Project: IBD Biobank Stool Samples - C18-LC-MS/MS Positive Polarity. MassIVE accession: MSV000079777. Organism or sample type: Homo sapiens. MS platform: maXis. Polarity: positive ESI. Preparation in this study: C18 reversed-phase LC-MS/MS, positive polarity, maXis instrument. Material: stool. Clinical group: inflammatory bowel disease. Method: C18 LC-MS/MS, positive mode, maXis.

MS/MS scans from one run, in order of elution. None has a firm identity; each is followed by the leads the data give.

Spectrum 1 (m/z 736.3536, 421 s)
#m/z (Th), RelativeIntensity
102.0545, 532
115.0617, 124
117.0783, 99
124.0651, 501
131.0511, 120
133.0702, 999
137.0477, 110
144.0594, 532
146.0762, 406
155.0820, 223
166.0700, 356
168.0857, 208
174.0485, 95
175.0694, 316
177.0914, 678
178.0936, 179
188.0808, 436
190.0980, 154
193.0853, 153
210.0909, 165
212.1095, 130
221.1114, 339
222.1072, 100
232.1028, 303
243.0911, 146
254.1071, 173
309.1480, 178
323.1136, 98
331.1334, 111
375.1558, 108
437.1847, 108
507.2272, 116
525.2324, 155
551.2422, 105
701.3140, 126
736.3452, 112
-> Neutral losses: H2O + NH3 to 701.3140. Low-mass fragments fit 102.0545 C4H8NO2+.

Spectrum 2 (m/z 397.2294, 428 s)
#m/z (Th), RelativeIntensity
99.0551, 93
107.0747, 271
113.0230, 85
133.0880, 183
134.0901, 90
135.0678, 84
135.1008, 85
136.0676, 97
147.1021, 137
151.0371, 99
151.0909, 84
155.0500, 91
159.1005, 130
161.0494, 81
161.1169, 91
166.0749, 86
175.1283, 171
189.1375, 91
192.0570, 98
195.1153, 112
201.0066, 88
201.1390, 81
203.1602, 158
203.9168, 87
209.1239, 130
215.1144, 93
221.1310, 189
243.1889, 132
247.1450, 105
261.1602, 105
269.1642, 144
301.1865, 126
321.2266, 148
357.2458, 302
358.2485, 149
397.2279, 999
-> Low-mass fragments fit 135.1008 C6H15O3+, 113.0230 C5H5O3+, 99.0551 C4H7N2O+.

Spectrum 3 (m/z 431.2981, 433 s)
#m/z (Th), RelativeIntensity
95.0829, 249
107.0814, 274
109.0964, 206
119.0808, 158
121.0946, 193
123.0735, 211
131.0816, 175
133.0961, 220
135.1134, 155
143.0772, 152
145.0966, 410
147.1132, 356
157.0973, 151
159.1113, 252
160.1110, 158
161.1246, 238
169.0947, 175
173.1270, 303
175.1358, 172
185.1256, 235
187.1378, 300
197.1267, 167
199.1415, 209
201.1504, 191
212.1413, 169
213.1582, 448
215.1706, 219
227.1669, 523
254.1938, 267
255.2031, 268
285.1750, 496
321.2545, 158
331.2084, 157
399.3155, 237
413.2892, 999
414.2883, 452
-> Neutral losses: H2O to 413.2892. Low-mass fragments fit 133.0961 C5H13N2O2+, 119.0808 C4H11N2O2+.

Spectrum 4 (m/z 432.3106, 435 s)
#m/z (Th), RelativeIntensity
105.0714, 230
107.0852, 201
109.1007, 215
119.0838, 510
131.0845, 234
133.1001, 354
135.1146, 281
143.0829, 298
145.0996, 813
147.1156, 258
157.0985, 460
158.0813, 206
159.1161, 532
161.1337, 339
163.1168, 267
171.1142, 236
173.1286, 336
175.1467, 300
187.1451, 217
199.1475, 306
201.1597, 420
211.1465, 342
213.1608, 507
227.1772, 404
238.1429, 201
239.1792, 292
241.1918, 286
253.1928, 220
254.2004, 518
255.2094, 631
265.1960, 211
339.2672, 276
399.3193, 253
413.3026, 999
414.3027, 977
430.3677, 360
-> Tentative composition C26H42NO4+. Another ion of the same compound would help confirm this.

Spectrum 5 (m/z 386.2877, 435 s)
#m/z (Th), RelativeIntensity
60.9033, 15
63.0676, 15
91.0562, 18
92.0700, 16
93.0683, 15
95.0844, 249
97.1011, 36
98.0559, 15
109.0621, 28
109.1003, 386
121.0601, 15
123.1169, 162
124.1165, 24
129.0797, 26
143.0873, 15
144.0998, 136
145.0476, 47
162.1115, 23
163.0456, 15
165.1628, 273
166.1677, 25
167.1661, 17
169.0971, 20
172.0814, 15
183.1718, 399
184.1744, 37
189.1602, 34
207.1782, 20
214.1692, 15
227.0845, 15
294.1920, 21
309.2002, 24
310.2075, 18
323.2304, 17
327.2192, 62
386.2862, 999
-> Low-mass fragments fit 165.1628 C12H21+, 123.1169 C9H15+, 109.1003 C8H13+, 97.1011 C7H13+.

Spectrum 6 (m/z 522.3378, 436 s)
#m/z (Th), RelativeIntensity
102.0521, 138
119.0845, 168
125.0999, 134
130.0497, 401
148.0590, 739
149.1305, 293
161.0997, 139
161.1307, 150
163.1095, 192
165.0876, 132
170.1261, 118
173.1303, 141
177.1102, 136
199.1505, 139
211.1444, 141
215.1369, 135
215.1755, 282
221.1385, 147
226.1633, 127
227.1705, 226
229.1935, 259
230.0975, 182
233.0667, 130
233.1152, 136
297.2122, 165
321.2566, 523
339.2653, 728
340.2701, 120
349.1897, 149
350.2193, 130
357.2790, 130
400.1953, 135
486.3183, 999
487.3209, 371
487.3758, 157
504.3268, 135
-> Neutral losses: H2O to 504.3268, 2 H2O to 486.3183. Low-mass fragments fit 130.0497 C5H8NO3+. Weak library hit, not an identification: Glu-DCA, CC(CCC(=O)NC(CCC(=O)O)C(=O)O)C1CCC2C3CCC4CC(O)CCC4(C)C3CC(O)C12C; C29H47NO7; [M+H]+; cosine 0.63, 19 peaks.

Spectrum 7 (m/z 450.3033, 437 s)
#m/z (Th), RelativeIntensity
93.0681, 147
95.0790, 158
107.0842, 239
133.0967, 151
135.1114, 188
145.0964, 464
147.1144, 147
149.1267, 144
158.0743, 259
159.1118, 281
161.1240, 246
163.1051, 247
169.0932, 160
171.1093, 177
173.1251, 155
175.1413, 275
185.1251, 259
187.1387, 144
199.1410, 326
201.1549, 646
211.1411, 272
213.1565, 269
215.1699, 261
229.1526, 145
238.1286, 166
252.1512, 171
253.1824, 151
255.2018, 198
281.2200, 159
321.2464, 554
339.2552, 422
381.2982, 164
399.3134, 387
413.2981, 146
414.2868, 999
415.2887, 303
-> Low-mass fragments fit 145.0964 C6H13N2O2+, 135.1114 C5H15N2O2+.

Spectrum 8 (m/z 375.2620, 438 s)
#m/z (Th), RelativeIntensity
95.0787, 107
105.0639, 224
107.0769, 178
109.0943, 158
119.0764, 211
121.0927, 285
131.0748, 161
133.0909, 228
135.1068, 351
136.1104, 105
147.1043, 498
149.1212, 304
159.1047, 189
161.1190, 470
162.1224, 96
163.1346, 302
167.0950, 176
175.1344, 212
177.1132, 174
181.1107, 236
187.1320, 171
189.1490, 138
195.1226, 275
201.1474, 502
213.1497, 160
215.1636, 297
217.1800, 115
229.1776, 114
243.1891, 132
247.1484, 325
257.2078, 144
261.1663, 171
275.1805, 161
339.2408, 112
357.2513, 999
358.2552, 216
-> Neutral losses: H2O to 357.2513, 2 H2O to 339.2408.

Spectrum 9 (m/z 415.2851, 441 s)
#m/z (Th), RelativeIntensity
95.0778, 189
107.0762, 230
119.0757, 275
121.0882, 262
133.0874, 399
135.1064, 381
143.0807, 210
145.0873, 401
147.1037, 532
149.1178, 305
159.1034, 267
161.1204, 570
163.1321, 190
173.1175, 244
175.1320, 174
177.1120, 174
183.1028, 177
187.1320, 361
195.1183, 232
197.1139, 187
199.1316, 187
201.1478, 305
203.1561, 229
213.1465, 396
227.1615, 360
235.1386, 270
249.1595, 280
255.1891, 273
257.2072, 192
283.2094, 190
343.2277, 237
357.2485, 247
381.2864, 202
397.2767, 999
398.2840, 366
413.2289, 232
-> Low-mass fragments fit 163.1321 C8H19O3+, 143.0807 C6H11N2O2+.

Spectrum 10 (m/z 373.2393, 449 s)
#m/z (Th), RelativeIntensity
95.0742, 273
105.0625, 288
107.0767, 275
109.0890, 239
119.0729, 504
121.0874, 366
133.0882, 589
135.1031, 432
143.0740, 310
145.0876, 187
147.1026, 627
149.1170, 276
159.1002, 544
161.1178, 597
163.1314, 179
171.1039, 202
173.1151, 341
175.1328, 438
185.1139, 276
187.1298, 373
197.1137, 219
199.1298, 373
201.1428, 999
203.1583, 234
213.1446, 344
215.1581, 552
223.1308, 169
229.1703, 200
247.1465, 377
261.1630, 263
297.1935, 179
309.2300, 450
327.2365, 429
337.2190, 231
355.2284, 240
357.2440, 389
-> Neutral losses: H2O to 355.2284, 2 H2O to 337.2190. Low-mass fragments fit 163.1314 C8H19O3+, 149.1170 C7H17O3+.

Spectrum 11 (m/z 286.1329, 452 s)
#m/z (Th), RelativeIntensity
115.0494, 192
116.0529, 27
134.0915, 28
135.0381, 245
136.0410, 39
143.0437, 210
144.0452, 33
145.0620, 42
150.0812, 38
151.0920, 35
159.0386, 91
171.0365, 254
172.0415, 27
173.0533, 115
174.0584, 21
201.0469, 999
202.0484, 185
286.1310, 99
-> Low-mass fragments fit 115.0494 C4H7N2O2+.

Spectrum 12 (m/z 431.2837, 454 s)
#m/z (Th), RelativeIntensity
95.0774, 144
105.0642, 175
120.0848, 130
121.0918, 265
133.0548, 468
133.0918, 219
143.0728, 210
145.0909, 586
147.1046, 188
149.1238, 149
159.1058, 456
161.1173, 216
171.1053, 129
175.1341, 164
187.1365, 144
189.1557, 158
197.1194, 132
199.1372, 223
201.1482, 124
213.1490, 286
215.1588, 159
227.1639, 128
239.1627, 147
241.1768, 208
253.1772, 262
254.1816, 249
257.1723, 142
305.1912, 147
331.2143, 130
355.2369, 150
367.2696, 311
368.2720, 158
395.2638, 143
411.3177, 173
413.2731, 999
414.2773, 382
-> Neutral losses: H2O to 413.2731, 2 H2O to 395.2638, CH2O2 + H2O to 367.2696. Low-mass fragments fit 161.1173 C8H17O3+.

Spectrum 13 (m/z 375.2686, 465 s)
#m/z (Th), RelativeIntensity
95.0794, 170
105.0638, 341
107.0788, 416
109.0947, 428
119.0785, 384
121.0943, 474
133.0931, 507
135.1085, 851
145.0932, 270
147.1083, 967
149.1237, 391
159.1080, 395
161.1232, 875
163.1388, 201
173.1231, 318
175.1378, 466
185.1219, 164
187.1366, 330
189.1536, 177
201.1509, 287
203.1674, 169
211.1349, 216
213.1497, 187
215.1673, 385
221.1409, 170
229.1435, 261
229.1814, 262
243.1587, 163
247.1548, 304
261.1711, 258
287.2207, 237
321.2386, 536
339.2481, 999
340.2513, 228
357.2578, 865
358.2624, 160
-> Neutral losses: H2O to 357.2578, 2 H2O to 339.2481, 3 H2O to 321.2386.

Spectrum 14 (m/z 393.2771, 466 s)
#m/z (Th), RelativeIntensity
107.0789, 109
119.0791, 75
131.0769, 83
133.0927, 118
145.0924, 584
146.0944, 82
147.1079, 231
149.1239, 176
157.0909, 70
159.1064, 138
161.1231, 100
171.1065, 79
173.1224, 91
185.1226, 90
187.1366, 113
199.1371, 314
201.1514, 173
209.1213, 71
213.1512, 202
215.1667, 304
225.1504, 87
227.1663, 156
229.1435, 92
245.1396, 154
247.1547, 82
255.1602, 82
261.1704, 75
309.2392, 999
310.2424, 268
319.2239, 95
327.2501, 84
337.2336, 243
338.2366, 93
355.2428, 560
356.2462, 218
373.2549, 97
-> Ranked ion formulas (unconfirmed): C19H41N2O4S+ (score 0.28, explains 72%).

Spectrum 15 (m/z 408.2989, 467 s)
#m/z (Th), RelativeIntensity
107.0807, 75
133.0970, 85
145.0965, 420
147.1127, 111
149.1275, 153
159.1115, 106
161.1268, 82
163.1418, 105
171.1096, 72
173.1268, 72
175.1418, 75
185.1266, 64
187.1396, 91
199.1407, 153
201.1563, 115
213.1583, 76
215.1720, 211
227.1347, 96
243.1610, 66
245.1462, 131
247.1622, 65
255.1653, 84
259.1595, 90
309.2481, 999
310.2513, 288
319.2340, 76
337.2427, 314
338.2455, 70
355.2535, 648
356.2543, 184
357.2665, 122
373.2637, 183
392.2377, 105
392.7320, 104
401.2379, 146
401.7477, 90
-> Low-mass fragments fit 149.1275 C6H17N2O2+, 107.0807 C3H11N2O2+.

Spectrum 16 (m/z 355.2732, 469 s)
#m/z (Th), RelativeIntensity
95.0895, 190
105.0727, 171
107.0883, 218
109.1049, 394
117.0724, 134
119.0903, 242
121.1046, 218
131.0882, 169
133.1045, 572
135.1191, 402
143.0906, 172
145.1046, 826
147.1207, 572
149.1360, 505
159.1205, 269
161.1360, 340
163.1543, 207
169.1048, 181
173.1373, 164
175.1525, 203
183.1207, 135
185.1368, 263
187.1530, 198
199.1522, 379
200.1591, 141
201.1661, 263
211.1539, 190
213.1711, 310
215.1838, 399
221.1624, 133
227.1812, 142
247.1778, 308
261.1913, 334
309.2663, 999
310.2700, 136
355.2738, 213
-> Neutral losses: CH2O2 to 309.2663. Low-mass fragments fit 163.1543 C6H19N4O+.
